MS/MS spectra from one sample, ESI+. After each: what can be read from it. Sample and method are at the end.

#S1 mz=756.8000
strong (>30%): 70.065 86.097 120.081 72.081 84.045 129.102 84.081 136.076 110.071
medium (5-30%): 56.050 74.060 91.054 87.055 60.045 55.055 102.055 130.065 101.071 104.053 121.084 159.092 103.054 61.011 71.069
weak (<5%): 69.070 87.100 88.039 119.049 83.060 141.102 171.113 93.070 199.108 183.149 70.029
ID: Low-mass fragments fit 159.092 C10H11N2+, 136.076 C8H10NO+, 130.065 C9H8N+, 129.102 C6H13N2O+, 120.081 C8H10N+, 110.071 C5H8N3+, 103.054 C8H7+, 102.055 C4H8NO2+, 101.071 C4H9N2O+, 91.054 C7H7+, 87.055 C3H7N2O+, 86.097 C5H12N+, 84.081 C5H10N+, 84.045 C4H6NO+, 74.060 C3H8NO+, 72.081 C4H10N+, 70.065 C4H8N+, 60.045 C2H6NO+, 56.050 C3H6N+, 55.055 C4H7+. Possible markers: 136.076 (tyrosine immonium), 120.081 (phenylalanine immonium), 110.071 (histidine immonium). No formula scored well. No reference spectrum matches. RT 5.1 min.

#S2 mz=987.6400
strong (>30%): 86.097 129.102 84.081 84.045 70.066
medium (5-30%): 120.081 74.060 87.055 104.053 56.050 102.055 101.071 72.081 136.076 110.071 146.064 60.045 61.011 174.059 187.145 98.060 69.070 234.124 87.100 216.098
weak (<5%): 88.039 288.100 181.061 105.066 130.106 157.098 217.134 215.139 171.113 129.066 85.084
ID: Low-mass fragments fit 136.076 C8H10NO+, 129.102 C6H13N2O+, 120.081 C8H10N+, 110.071 C5H8N3+, 102.055 C4H8NO2+, 101.071 C4H9N2O+, 98.060 C5H8NO+, 87.055 C3H7N2O+, 86.097 C5H12N+, 84.081 C5H10N+, 84.045 C4H6NO+, 74.060 C3H8NO+, 72.081 C4H10N+, 70.066 C4H8N+, 69.070 C5H9+, 60.045 C2H6NO+, 56.050 C3H6N+. Possible markers: 120.081 (phenylalanine immonium), 86.097 (leucine or isoleucine immonium), 84.081 (lysine or pipecolate immonium). No formula scored well. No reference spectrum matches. RT 4.2 min.

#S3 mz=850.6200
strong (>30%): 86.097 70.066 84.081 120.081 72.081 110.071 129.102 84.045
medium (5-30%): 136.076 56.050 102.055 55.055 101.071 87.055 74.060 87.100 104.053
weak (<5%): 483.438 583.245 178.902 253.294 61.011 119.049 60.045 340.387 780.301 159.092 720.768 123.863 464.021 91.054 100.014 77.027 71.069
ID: Low-mass fragments fit 136.076 C8H10NO+, 129.102 C6H13N2O+, 120.081 C8H10N+, 110.071 C5H8N3+, 102.055 C4H8NO2+, 101.071 C4H9N2O+, 87.055 C3H7N2O+, 86.097 C5H12N+, 84.081 C5H10N+, 84.045 C4H6NO+, 74.060 C3H8NO+, 72.081 C4H10N+, 70.066 C4H8N+, 56.050 C3H6N+, 55.055 C4H7+. Possible markers: 136.076 (tyrosine immonium), 120.081 (phenylalanine immonium), 110.071 (histidine immonium). No formula scored well. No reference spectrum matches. RT 5.3 min.

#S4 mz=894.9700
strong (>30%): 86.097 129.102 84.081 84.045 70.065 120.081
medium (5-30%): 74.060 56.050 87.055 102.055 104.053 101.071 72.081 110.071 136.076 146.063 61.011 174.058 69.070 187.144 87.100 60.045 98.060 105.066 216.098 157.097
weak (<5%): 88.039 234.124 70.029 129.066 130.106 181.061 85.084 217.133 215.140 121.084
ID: Low-mass fragments fit 157.097 C7H13N2O2+, 136.076 C8H10NO+, 129.102 C6H13N2O+, 120.081 C8H10N+, 110.071 C5H8N3+, 105.066 C3H9N2O2+, 102.055 C4H8NO2+, 101.071 C4H9N2O+, 98.060 C5H8NO+, 87.055 C3H7N2O+, 86.097 C5H12N+, 84.081 C5H10N+, 84.045 C4H6NO+, 74.060 C3H8NO+, 72.081 C4H10N+, 70.065 C4H8N+, 69.070 C5H9+, 60.045 C2H6NO+, 56.050 C3H6N+. Possible markers: 120.081 (phenylalanine immonium), 86.097 (leucine or isoleucine immonium), 84.081 (lysine or pipecolate immonium). No formula scored well. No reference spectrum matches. RT 4.0 min.

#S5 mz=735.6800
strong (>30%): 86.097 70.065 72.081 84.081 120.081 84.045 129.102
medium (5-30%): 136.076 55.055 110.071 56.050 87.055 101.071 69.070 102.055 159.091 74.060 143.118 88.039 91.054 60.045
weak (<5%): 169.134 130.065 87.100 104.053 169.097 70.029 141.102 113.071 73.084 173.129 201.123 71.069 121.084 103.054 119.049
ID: Low-mass fragments fit 159.091 C10H11N2+, 143.118 C7H15N2O+, 136.076 C8H10NO+, 129.102 C6H13N2O+, 120.081 C8H10N+, 110.071 C5H8N3+, 102.055 C4H8NO2+, 101.071 C4H9N2O+, 91.054 C7H7+, 88.039 C3H6NO2+, 87.055 C3H7N2O+, 86.097 C5H12N+, 84.081 C5H10N+, 84.045 C4H6NO+, 74.060 C3H8NO+, 72.081 C4H10N+, 70.065 C4H8N+, 69.070 C5H9+, 60.045 C2H6NO+, 56.050 C3H6N+, 55.055 C4H7+. Possible markers: 136.076 (tyrosine immonium), 120.081 (phenylalanine immonium), 86.097 (leucine or isoleucine immonium). No formula scored well. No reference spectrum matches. RT 4.6 min.

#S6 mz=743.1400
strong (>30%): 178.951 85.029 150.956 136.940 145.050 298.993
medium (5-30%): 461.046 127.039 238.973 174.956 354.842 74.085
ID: Low-mass fragments fit 145.050 C6H9O4+, 127.039 C6H7O3+, 85.029 C4H5O2+. No formula scored well. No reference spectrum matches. RT 0.3 min.

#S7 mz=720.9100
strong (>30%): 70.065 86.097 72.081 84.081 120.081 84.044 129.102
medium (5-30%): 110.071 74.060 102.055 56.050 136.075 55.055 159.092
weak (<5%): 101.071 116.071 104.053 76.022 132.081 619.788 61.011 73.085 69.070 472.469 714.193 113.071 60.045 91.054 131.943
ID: Low-mass fragments fit 159.092 C10H11N2+, 136.075 C8H10NO+, 129.102 C6H13N2O+, 120.081 C8H10N+, 110.071 C5H8N3+, 102.055 C4H8NO2+, 86.097 C5H12N+, 84.081 C5H10N+, 84.044 C4H6NO+, 74.060 C3H8NO+, 72.081 C4H10N+, 70.065 C4H8N+, 56.050 C3H6N+, 55.055 C4H7+. Possible markers: 120.081 (phenylalanine immonium), 110.071 (histidine immonium), 86.097 (leucine or isoleucine immonium). No formula scored well. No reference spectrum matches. RT 5.0 min.

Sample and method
Source: Mus musculus
Mass spectrometer: Q Exactive
Extract: methanol-water (1:1)
Method: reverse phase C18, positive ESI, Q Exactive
Material: liver
Title: ABX 3D Mouse Plates 1-16
Repository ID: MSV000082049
